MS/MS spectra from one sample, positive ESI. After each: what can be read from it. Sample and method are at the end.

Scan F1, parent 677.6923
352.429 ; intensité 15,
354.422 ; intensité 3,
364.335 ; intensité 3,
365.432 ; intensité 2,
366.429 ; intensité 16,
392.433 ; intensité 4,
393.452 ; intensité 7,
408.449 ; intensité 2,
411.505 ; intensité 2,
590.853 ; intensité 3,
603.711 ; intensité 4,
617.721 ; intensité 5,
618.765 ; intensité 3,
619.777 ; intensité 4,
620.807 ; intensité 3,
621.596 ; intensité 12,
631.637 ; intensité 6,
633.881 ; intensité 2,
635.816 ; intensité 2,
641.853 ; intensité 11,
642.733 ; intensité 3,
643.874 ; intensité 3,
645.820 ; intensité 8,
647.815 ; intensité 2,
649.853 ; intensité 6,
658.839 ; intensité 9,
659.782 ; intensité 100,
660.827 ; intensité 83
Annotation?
Reads as inorganic or metal-containing ion. Estimated probability 0.65. Retention 67.8 min.

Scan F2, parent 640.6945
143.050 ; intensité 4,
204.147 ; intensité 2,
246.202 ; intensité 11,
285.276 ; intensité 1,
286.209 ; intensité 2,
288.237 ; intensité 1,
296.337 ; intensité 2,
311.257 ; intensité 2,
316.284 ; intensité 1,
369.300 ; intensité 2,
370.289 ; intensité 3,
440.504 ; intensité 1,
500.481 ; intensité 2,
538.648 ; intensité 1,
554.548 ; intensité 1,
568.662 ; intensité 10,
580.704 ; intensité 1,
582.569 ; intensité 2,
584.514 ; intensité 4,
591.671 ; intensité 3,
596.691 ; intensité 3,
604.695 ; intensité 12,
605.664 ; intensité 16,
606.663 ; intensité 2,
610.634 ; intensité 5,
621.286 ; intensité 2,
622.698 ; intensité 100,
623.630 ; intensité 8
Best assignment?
Reads as inorganic or metal-containing ion. This scan alone may not settle the call. Estimated probability 0.77. Retention 67.8 min.

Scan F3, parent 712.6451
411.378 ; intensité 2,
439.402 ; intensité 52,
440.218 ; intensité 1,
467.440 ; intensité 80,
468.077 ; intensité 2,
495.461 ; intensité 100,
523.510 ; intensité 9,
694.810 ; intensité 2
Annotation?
Tentative composition C43H86NO6+. This scan alone may not settle the call. Retention 68.2 min.

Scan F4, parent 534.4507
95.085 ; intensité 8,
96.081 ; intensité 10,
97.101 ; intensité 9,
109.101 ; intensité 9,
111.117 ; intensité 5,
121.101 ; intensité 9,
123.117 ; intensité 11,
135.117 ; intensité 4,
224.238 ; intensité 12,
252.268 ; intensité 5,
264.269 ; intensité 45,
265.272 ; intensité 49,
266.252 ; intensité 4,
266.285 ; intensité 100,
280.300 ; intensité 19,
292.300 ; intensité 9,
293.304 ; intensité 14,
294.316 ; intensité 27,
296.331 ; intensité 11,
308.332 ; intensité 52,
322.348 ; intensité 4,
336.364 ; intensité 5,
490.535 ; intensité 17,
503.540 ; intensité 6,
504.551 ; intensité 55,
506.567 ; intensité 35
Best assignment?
Tentative composition C33H60NO4+. This scan alone may not settle the call. Estimated probability 0.70. Retention 68.2 min.
Peak formulas, by exact mass: 95.085 C7H11+; 96.081 C6H10N+; 97.101 C7H13+; 109.101 C8H13+; 111.117 C8H15+; 121.101 C9H13+; 123.117 C9H15+; 135.117 C10H15+; 224.238 C15H30N+; 252.268 C17H34N+; 264.269 C18H34N+; 266.285 C18H36N+; 280.300 C19H38N+; 292.300 C20H38N+; 294.316 C20H40N+; 296.331 C20H42N+; 308.332 C21H42N+; 322.348 C22H44N+; 336.364 C23H46N+

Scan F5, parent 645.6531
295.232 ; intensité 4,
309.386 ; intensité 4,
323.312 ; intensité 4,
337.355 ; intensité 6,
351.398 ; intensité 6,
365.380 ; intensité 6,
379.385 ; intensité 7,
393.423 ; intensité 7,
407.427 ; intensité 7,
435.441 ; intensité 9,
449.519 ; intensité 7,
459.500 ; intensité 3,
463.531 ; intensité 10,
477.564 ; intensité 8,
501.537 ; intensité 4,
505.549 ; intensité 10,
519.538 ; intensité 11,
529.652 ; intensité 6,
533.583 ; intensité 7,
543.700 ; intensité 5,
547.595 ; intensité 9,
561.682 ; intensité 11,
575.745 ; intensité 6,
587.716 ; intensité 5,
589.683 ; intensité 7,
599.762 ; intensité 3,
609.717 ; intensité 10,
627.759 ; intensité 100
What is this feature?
Tentative composition C44H85O2+. This scan alone may not settle the call. Much of the strong signal is not assigned to this ion. Retention 68.1 min.

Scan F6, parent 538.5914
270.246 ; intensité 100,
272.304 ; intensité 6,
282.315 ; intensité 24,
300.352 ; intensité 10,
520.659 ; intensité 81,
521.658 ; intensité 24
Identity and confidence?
Tentative composition C36H76NO+. Retention 67.7 min.

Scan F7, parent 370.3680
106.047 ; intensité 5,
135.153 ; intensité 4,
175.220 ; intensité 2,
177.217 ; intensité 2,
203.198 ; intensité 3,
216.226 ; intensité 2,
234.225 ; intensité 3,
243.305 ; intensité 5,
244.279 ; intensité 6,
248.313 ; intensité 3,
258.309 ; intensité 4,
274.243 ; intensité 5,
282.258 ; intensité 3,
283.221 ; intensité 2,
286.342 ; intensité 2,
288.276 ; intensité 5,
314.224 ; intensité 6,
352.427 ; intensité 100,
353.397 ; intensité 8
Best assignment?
Tentative composition C23H48NO2+. This scan alone may not settle the call. Retention 67.9 min.

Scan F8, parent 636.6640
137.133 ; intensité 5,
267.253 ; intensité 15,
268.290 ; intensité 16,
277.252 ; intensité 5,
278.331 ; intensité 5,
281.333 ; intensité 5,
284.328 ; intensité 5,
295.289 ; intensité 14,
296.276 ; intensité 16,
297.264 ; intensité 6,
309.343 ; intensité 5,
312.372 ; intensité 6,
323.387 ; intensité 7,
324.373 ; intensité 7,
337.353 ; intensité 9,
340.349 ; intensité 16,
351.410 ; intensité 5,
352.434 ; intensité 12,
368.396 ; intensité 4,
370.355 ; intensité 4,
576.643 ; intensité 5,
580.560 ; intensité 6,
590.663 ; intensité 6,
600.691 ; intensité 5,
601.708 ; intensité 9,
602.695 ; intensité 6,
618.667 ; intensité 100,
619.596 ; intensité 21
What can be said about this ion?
Tentative composition C42H86NO2+. Retention 67.6 min.

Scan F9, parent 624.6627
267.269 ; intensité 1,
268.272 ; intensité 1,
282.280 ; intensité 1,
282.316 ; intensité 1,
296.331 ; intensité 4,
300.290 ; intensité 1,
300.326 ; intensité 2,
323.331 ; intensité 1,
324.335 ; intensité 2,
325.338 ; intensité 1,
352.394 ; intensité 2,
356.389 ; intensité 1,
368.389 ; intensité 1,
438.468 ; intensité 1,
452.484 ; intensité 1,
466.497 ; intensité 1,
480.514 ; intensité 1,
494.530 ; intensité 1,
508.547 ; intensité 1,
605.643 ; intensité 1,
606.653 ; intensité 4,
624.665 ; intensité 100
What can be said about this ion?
Reads as inorganic or metal-containing ion. This scan alone may not settle the call. Estimated probability 0.78. Retention 67.8 min.

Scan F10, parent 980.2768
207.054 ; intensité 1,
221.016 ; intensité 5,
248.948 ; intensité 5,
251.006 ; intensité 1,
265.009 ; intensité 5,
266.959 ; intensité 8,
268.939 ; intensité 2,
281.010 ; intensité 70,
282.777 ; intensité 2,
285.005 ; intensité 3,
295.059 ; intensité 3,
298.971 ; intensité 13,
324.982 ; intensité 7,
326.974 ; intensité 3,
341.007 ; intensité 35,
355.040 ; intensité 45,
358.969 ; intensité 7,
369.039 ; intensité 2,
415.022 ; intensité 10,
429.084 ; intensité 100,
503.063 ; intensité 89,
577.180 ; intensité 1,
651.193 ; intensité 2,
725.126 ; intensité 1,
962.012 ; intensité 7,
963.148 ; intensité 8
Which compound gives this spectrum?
Reads as siloxane background ion. This scan alone may not settle the call. Estimated probability 0.93. Retention 68.3 min.

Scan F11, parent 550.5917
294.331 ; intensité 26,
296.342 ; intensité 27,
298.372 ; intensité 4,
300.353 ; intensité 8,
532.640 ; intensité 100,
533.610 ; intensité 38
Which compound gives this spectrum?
Tentative composition C37H76NO+. This scan alone may not settle the call. Retention 68.0 min.

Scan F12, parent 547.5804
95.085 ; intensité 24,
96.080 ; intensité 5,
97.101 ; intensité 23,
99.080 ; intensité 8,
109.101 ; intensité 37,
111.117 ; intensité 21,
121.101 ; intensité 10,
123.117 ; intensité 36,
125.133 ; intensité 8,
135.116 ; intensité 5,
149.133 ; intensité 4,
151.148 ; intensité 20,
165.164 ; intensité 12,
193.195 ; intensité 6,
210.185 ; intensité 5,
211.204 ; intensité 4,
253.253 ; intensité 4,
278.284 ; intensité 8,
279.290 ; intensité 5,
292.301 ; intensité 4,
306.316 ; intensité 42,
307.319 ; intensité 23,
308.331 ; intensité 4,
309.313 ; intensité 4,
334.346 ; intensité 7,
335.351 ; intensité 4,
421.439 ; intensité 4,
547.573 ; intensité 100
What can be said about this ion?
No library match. No confident formula. By mass alone: 165.164 C12H21+, 151.148 C11H19+, 135.116 C10H15+, 125.133 C9H17+, 123.117 C9H15+, 121.101 C9H13+, 111.117 C8H15+, 109.101 C8H13+, 99.080 C6H11O+, 97.101 C7H13+, 96.080 C6H10N+, 95.085 C7H11+. Retention 68.1 min.

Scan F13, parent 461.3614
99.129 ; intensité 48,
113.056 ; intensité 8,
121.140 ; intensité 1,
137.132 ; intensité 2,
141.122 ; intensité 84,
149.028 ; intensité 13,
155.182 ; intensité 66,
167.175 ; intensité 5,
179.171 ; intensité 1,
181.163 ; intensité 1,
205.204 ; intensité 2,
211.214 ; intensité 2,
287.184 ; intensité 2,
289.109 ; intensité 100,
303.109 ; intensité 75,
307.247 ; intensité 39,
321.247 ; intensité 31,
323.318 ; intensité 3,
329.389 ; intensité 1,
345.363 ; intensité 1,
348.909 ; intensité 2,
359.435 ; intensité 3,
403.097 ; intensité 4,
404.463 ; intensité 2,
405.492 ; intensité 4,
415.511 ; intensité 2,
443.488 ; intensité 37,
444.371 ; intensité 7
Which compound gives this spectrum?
Composition C29H49O4+; not identified further. This scan alone may not settle the call. Much of the strong signal is not assigned to this ion. Retention 67.9 min.

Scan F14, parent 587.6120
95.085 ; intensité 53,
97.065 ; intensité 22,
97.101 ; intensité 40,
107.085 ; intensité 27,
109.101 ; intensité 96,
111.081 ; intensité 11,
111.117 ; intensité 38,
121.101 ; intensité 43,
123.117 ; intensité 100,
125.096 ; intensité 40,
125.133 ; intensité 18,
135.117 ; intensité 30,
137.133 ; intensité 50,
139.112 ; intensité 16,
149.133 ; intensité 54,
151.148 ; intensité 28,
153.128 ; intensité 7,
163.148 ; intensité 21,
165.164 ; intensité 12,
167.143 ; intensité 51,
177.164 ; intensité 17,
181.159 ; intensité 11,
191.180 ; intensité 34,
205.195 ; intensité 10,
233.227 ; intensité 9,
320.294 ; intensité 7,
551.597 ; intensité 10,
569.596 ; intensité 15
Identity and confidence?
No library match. Ranked ion formulas (unconfirmed): C41H79O+ 0.80. Under C41H79O+: fragment formulas: 233.227 C17H29+, 205.195 C15H25+, 191.180 C14H23+, 181.159 C12H21O+, 177.164 C13H21+, 167.143 C11H19O+, 165.164 C12H21+, 163.148 C12H19+, 153.128 C10H17O+, 151.148 C11H19+, 149.133 C11H17+, 139.112 C9H15O+, 137.133 C10H17+, 135.117 C10H15+, 125.133 C9H17+, 125.096 C8H13O+, 123.117 C9H15+, 121.101 C9H13+, 111.117 C8H15+, 111.081 C7H11O+, 109.101 C8H13+, 107.085 C8H11+, 97.101 C7H13+, 97.065 C6H9O+, 95.085 C7H11+. Retention 67.7 min.

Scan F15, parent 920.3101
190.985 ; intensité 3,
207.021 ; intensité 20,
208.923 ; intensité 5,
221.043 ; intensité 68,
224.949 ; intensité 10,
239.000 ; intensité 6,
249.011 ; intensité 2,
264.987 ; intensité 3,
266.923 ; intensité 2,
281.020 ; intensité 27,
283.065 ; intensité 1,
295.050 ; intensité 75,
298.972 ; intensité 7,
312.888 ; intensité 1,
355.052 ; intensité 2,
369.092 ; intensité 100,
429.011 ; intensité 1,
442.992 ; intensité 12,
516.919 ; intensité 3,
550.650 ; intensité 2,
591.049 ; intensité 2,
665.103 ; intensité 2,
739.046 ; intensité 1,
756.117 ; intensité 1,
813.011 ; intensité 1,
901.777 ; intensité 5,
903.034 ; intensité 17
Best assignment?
Reads as siloxane background ion. This scan alone may not settle the call. Estimated probability 0.93. Retention 68.3 min.

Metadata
Species: Homo sapiens
Acquired on: LTQ Orbitrap Velos
Preparation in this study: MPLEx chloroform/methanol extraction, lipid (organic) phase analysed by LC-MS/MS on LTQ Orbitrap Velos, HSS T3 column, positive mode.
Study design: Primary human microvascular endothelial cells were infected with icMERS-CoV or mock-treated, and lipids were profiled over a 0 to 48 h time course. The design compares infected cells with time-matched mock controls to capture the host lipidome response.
Run details: extract: MPLEx chloroform phase (lipids); treatment: icMERS-CoV infection; material: primary human microvascular endothelial cells; method: lipidomics, positive mode, HSS T3 column, LTQ Orbitrap Velos; time: 36 h
Dataset: Primary human microvascular endothelial cells lipidome response to an icMERS (GNPS)
Keywords: omics, lipidomics, MERS-CoV
Accession: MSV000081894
